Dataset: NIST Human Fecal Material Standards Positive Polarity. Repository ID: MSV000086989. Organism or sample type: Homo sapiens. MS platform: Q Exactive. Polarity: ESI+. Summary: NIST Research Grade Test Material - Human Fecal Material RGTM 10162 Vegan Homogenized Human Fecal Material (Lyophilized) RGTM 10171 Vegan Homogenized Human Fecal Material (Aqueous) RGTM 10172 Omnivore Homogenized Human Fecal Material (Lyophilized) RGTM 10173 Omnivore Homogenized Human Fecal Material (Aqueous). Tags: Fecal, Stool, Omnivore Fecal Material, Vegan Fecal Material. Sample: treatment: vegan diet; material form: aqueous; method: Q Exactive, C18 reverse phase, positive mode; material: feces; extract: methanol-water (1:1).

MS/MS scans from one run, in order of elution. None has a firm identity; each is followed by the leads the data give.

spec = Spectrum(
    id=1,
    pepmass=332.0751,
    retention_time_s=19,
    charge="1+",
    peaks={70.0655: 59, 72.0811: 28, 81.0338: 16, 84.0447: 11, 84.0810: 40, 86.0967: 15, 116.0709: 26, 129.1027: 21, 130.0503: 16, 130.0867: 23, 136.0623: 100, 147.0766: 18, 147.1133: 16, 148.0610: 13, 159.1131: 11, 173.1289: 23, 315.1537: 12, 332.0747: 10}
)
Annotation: Ion formula probably C11H19KNO8+. Another ion of the same compound would help confirm this. Estimated probability 0.76.
Assigned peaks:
- 332.0747: C11H19KNO8+ precursor
- 148.0610: C5H10NO4+ (C6H9KO4 lost)
- 130.0867: C6H12NO2+
- 130.0503: C5H8NO3+
- 116.0709: C5H10NO2+
- 86.0967: C5H12N+
- 84.0810: C5H10N+
- 84.0447: C4H6NO+
- 81.0338: C5H5O+
- 72.0811: C4H10N+
- 70.0655: C4H8N+

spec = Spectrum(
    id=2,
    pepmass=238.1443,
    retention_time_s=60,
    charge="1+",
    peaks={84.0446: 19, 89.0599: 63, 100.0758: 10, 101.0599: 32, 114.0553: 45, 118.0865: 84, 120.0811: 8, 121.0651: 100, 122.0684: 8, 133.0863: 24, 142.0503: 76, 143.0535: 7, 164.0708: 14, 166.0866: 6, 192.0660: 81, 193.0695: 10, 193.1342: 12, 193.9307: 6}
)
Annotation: Ion C13H20NO3+, likely [M+H]+ of C13H19NO3; structure open. Estimated probability 0.76.
Assigned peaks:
- 166.0866: C9H12NO2+ (C4H8O lost)
- 164.0708: C9H10NO2+ (C4H10O lost)
- 142.0503: C6H8NO3+ (C7H12 lost)
- 121.0651: C8H9O+ (C5H11NO2 lost)
- 120.0811: C8H10N+ (C5H10O3 lost)
- 118.0865: C5H12NO2+ (C8H8O lost)
- 114.0553: C5H8NO2+ (C8H12O lost)
- 101.0599: C5H9O2+ (C8H11NO lost)
- 100.0758: C5H10NO+ (C8H10O2 lost)
- 84.0446: C4H6NO+ (C9H14O2 lost)

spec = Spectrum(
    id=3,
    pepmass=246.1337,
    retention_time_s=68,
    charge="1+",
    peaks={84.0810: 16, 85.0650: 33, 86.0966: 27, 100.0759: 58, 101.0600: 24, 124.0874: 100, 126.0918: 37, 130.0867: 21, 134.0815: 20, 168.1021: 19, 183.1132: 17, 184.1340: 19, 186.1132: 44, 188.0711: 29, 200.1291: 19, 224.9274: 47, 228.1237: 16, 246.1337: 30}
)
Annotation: Ion C11H20NO5+, likely [M+H]+ of C11H19NO5; structure open. Class: Carboxylic acids and derivatives. Estimated probability 0.95.
Assigned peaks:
- 246.1337: C11H20NO5+ precursor
- 228.1237: C11H18NO4+ (H2O lost)
- 200.1291: C10H18NO3+ (CH2O2 lost)
- 186.1132: C9H16NO3+ (C2H4O2 lost)
- 184.1340: C10H18NO2+ (CH2O3 lost)
- 168.1021: C9H14NO2+ (C2H6O3 lost)
- 134.0815: C5H12NO3+ (C6H8O2 lost)
- 130.0867: C6H12NO2+ (C5H8O3 lost)
- 126.0918: C7H12NO+ (C4H8O4 lost)
- 101.0600: C5H9O2+ (C6H11NO3 lost)
- 100.0759: C5H10NO+ (C6H10O4 lost)
- 86.0966: C5H12N+ (C6H8O5 lost)
- 85.0650: C5H9O+ (C6H11NO4 lost)
- 84.0810: C5H10N+ (C6H10O5 lost)

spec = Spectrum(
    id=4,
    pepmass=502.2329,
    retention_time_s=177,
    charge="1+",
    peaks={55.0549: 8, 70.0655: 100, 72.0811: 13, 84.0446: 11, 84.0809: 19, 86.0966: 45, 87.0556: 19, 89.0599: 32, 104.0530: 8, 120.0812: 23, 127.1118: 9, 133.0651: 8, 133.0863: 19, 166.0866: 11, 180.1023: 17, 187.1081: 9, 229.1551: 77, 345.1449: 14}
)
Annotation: Fragments with one fitting formula: 133.0863 C6H13O3+, 127.1118 C8H15O+, 120.0812 C8H10N+, 89.0599 C4H9O2+, 87.0556 C3H7N2O+, 86.0966 C5H12N+, 84.0809 C5H10N+, 84.0446 C4H6NO+, 72.0811 C4H10N+, 70.0655 C4H8N+, 55.0549 C4H7+.

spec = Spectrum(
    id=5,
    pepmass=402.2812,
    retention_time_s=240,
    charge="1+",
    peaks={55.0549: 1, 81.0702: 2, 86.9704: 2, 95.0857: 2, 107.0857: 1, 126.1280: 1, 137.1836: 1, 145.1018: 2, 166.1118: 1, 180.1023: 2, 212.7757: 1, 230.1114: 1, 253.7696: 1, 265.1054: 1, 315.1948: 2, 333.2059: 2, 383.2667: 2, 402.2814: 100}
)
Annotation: Ion formula probably C22H38N2NaO3+. The selected precursor is its M+1 isotope peak. Estimated probability 0.82.

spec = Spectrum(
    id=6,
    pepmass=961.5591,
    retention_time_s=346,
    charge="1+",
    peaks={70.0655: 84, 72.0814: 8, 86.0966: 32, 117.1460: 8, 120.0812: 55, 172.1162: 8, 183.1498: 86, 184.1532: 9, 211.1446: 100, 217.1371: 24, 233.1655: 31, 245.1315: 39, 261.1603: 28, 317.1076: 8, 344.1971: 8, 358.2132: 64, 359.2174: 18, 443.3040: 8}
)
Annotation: Ion C51H77N8O8S+, likely [M+H]+ of C51H76N8O8S; structure open. Class: Carboxylic acids and derivatives. Estimated probability 0.89.
Assigned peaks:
- 233.1655: C14H21N2O+
- 217.1371: C10H21N2OS+
- 183.1498: C10H19N2O+
- 172.1162: C9H18NS+
- 120.0812: C8H10N+
- 86.0966: C5H12N+
- 72.0814: C4H10N+
- 70.0655: C4H8N+
